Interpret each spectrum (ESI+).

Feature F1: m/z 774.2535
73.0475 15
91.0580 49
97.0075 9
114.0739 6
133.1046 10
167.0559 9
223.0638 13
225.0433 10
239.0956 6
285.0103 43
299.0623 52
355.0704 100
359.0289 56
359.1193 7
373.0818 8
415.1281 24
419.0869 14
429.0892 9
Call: Likely siloxane background ion. Estimated probability 0.95. RT = 10.5 min Collision energy 27.5.

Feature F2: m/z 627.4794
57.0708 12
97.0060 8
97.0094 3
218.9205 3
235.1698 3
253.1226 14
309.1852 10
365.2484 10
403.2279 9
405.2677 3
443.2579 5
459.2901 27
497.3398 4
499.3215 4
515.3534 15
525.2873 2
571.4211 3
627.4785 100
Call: Tentative formulas, best first: C43H63O3+ (score 0.25, explains 52%). RT = 10.7 min Collision energy 27.5.

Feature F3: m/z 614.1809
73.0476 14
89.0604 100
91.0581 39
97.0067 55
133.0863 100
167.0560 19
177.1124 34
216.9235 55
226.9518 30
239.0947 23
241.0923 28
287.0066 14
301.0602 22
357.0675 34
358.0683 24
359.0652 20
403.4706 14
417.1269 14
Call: Low-mass fragments fit 133.0863 C6H13O3+, 89.0604 C4H9O2+. Commonly read as 133.0863 (polyethylene glycol unit), 89.0604 (polyethylene glycol unit), though other structures fit. RT = 11.0 min Collision energy 27.5.

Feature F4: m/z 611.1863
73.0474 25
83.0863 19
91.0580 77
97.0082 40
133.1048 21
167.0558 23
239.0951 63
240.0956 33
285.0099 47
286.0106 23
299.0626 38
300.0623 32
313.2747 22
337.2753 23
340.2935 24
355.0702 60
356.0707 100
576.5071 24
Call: Low-mass fragments fit 83.0863 C6H11+. RT = 12.3 min Collision energy 27.5.

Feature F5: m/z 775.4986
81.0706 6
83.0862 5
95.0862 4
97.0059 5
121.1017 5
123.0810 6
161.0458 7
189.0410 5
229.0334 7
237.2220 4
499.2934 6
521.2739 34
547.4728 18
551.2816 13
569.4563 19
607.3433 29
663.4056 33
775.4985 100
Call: Low-mass fragments fit 123.0810 C8H11O+, 121.1017 C9H13+, 95.0862 C7H11+, 83.0862 C6H11+, 81.0706 C6H9+. RT = 12.7 min Collision energy 27.5.

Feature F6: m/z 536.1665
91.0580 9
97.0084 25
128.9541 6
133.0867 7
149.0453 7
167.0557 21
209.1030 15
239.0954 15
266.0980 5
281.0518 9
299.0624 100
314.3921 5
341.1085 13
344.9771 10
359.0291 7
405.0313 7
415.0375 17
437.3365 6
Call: Likely siloxane background ion. Estimated probability 0.95. RT = 13.2 min Collision energy 27.5.

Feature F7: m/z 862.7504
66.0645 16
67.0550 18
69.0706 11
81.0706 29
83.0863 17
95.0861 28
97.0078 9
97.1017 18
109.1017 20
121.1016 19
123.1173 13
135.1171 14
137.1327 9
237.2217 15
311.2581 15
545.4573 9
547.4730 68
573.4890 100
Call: Tentative composition C53H100NO7+. RT = 14.6 min Collision energy 27.5.
Peaks: 573.4890 C37H65O4+; 547.4730 C35H63O4+; 545.4573 C35H61O4+; 237.2217 C16H29O+; 137.1327 C10H17+; 135.1171 C10H15+; 123.1173 C9H15+; 121.1016 C9H13+; 109.1017 C8H13+; 97.1017 C7H13+; 95.0861 C7H11+; 83.0863 C6H11+; 81.0706 C6H9+; 69.0706 C5H9+; 67.0550 C5H7+

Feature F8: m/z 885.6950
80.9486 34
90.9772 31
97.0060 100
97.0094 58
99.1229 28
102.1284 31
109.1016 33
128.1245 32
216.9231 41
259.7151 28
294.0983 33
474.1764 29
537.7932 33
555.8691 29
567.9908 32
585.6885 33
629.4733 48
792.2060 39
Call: Ion formula C53H98KO7+; adduct and structure open. Another ion of the same compound would help confirm this. Much of the strong signal is not assigned to this ion. RT = 15.7 min Collision energy 27.5.

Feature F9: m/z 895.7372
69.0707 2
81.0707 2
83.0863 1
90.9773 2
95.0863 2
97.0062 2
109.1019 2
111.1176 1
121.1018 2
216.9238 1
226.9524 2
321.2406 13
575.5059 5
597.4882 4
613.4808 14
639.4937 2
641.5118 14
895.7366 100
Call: Ion formula C55H100NaO7+; adduct and structure open. Class: Glycerolipids. Estimated probability 0.92. RT = 15.7 min Collision energy 27.5.
Peaks: 895.7366 C55H100NaO7+ (precursor); 613.4808 C37H66NaO5+; 597.4882 C37H66NaO4+; 575.5059 C37H67O4+; 321.2406 C18H34NaO3+; 121.1018 C9H13+; 111.1176 C8H15+; 109.1019 C8H13+; 95.0863 C7H11+; 83.0863 C6H11+; 81.0707 C6H9+; 69.0707 C5H9+

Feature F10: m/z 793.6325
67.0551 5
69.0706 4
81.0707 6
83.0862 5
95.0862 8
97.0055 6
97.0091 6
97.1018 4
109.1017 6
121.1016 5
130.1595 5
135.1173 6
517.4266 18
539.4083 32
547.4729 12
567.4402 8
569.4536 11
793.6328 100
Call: Likely formula C49H86O6 ([M+Na]+, ion C49H86NaO6+). Class: Glycerolipids. Estimated probability 0.90. RT = 16.2 min Collision energy 27.5.
Peaks: 793.6328 C49H86NaO6+ (precursor); 567.4402 C35H60NaO4+; 539.4083 C33H56NaO4+; 135.1173 C10H15+; 121.1016 C9H13+; 109.1017 C8H13+; 97.1018 C7H13+; 95.0862 C7H11+; 83.0862 C6H11+; 81.0707 C6H9+; 69.0706 C5H9+; 67.0551 C5H7+

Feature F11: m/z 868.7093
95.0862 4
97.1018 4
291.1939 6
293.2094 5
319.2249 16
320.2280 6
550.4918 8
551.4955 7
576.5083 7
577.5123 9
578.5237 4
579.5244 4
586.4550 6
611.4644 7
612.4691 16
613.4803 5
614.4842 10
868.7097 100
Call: Ion formula C53H96NaO7+; adduct and structure open. What was isolated is the M+1 isotope of that ion. RT = 16.5 min Collision energy 27.5.

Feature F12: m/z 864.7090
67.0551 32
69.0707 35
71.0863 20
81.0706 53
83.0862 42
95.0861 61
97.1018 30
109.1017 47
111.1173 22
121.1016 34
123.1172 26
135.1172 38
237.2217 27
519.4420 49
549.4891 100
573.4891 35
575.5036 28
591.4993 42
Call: Tentative composition C55H94NO6+. The spectrum may be mixed. RT = 16.5 min Collision energy 27.5.
Peaks: 591.4993 C37H67O5+; 573.4891 C37H65O4+; 549.4891 C35H65O4+; 519.4420 C33H59O4+; 237.2217 C16H29O+; 135.1172 C10H15+; 123.1172 C9H15+; 121.1016 C9H13+; 111.1173 C8H15+; 109.1017 C8H13+; 97.1018 C7H13+; 95.0861 C7H11+; 83.0862 C6H11+; 81.0706 C6H9+; 71.0863 C5H11+; 69.0707 C5H9+; 67.0551 C5H7+

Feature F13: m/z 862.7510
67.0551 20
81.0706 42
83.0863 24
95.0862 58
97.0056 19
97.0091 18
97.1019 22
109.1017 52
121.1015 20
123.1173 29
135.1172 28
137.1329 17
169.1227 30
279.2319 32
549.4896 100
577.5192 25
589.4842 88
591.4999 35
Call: Tentative composition C53H100NO7+. RT = 16.9 min Collision energy 27.5.
Peaks: 591.4999 C37H67O5+; 589.4842 C37H65O5+; 549.4896 C35H65O4+; 169.1227 C10H17O2+; 137.1329 C10H17+; 135.1172 C10H15+; 123.1173 C9H15+; 121.1015 C9H13+; 109.1017 C8H13+; 97.1019 C7H13+; 95.0862 C7H11+; 83.0863 C6H11+; 81.0706 C6H9+; 67.0551 C5H7+

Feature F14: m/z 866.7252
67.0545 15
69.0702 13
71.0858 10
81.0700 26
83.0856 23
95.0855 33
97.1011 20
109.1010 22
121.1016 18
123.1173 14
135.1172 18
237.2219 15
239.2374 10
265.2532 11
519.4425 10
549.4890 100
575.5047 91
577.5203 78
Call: Likely formula C55H92O6 ([M+NH4]+, ion C55H96NO6+). Class: Glycerolipids. Estimated probability 0.89. The spectrum may be mixed. RT = 16.9 min Collision energy 27.5.
Peaks: 577.5203 C37H69O4+; 575.5047 C37H67O4+; 549.4890 C35H65O4+; 519.4425 C33H59O4+; 265.2532 C18H33O+; 239.2374 C16H31O+; 237.2219 C16H29O+; 135.1172 C10H15+; 123.1173 C9H15+; 121.1016 C9H13+; 109.1010 C8H13+; 97.1011 C7H13+; 95.0855 C7H11+; 83.0856 C6H11+; 81.0700 C6H9+; 71.0858 C5H11+; 69.0702 C5H9+; 67.0545 C5H7+

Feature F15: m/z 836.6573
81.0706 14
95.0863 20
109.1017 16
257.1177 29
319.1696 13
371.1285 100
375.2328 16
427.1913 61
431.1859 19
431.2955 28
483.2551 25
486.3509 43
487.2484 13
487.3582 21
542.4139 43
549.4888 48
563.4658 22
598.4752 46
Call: Low-mass fragments fit 109.1017 C8H13+, 95.0863 C7H11+, 81.0706 C6H9+. RT = 17.0 min Collision energy 27.5.

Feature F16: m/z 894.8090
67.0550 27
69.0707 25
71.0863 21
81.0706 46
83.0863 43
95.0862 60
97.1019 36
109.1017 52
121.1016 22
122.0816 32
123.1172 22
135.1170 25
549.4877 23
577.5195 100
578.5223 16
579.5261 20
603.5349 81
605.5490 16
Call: Ion formula C55H108NO7+; adduct and structure open. Class: Glycerolipids. Estimated probability 0.92. RT = 17.2 min Collision energy 27.5.
Peaks: 135.1170 C10H15+; 123.1172 C9H15+; 121.1016 C9H13+; 109.1017 C8H13+; 97.1019 C7H13+; 95.0862 C7H11+; 83.0863 C6H11+; 81.0706 C6H9+; 71.0863 C5H11+; 69.0707 C5H9+; 67.0550 C5H7+

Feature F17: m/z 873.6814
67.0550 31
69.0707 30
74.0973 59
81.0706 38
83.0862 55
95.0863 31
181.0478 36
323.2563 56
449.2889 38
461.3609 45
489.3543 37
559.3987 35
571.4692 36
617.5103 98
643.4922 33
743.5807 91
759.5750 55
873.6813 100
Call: Low-mass fragments fit 95.0863 C7H11+, 83.0862 C6H11+, 81.0706 C6H9+, 74.0973 C4H12N+, 69.0707 C5H9+, 67.0550 C5H7+. RT = 17.3 min Collision energy 27.5.

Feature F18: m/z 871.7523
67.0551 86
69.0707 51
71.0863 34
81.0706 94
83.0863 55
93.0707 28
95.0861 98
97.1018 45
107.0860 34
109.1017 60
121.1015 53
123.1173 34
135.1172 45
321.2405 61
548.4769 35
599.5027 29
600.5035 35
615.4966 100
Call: Tentative composition C54H99N2O6+. Another ion of the same compound would help confirm this. Estimated probability 0.67. RT = 18.0 min Collision energy 27.5.
Peaks: 600.5035 C38H66NO4+; 599.5027 C34H67N2O6+; 321.2405 C15H33N2O5+; 135.1172 C10H15+; 123.1173 C9H15+; 121.1015 C9H13+; 109.1017 C8H13+; 107.0860 C8H11+; 97.1018 C7H13+; 95.0861 C7H11+; 93.0707 C7H9+; 83.0863 C6H11+; 81.0706 C6H9+; 71.0863 C5H11+; 69.0707 C5H9+; 67.0551 C5H7+

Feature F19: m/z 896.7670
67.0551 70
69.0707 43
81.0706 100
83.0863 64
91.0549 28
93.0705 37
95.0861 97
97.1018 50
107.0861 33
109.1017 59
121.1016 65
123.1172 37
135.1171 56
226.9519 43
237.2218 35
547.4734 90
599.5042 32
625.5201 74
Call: Tentative composition C57H102NO6+. Class: Glycerolipids. A better scan would help confirm this. Estimated probability 0.90. RT = 18.5 min Collision energy 27.5.
Peaks: 625.5201 C41H69O4+; 599.5042 C39H67O4+; 547.4734 C35H63O4+; 237.2218 C16H29O+; 135.1171 C10H15+; 123.1172 C9H15+; 121.1016 C9H13+; 109.1017 C8H13+; 107.0861 C8H11+; 97.1018 C7H13+; 95.0861 C7H11+; 93.0705 C7H9+; 91.0549 C7H7+; 83.0863 C6H11+; 81.0706 C6H9+; 69.0707 C5H9+; 67.0551 C5H7+

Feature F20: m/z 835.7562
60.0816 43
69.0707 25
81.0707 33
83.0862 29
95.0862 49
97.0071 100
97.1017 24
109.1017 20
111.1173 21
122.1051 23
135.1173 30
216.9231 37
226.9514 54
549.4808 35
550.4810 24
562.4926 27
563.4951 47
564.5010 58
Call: Low-mass fragments fit 135.1173 C10H15+, 111.1173 C8H15+, 109.1017 C8H13+, 97.1017 C7H13+, 95.0862 C7H11+, 83.0862 C6H11+, 81.0707 C6H9+, 69.0707 C5H9+, 60.0816 C3H10N+. RT = 18.7 min Collision energy 27.5.

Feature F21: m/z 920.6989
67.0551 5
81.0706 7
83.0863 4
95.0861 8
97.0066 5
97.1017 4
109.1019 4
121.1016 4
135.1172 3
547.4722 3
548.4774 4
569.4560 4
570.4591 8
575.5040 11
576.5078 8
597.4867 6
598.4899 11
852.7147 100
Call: Low-mass fragments fit 95.0861 C7H11+, 81.0706 C6H9+. RT = 19.1 min Collision energy 27.5.

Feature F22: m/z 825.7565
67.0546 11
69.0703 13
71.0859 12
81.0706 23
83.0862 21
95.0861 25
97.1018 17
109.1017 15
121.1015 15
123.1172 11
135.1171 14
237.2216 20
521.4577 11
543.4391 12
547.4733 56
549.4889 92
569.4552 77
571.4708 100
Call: Low-mass fragments fit 135.1171 C10H15+, 123.1172 C9H15+, 121.1015 C9H13+, 109.1017 C8H13+, 97.1018 C7H13+, 95.0861 C7H11+, 83.0862 C6H11+, 81.0706 C6H9+, 71.0859 C5H11+, 69.0703 C5H9+, 67.0546 C5H7+. The spectrum may be mixed. RT = 19.4 min Collision energy 27.5.

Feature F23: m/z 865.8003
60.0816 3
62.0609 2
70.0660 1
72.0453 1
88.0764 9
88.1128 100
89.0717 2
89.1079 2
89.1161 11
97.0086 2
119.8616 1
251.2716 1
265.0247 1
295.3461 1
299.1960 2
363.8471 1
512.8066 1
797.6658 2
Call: Low-mass fragments fit 88.1128 C5H14N+, 88.0764 C4H10NO+. RT = 19.4 min Collision energy 27.5.

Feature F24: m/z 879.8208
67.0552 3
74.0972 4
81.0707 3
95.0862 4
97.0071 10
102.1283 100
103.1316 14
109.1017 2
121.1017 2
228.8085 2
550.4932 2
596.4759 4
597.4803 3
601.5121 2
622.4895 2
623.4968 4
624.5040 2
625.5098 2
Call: Ion formula C55H108NO6+; adduct and structure open. Class: Glycerolipids. What was isolated is the M+1 isotope of that ion. Estimated probability 0.93. RT = 19.6 min Collision energy 27.5.

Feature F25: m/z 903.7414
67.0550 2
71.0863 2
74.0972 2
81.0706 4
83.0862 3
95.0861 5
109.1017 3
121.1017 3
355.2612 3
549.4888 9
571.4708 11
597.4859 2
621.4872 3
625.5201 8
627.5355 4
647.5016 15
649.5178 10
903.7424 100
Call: Tentative composition C57H100NaO6+. RT = 19.9 min Collision energy 27.5.
Peaks: 903.7424 C57H100NaO6+ (precursor); 649.5178 C41H70NaO4+; 647.5016 C41H68NaO4+; 621.4872 C39H66NaO4+; 597.4859 C37H66NaO4+; 571.4708 C35H64NaO4+; 355.2612 C22H36NaO2+; 121.1017 C9H13+; 109.1017 C8H13+; 95.0861 C7H11+; 83.0862 C6H11+; 81.0706 C6H9+; 71.0863 C5H11+; 67.0550 C5H7+

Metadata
Organism or sample type: Homo sapiens
Mass spectrometer: Thermo Q Exactive Orbitrap
Run details: treatment: adipogenic differentiation cocktail; extract: hexane phase; method: hexane phase; reversed phase C18; positive mode; time: day 12; material: Adipocyte spheroids; strain: TERT-hWA
Title: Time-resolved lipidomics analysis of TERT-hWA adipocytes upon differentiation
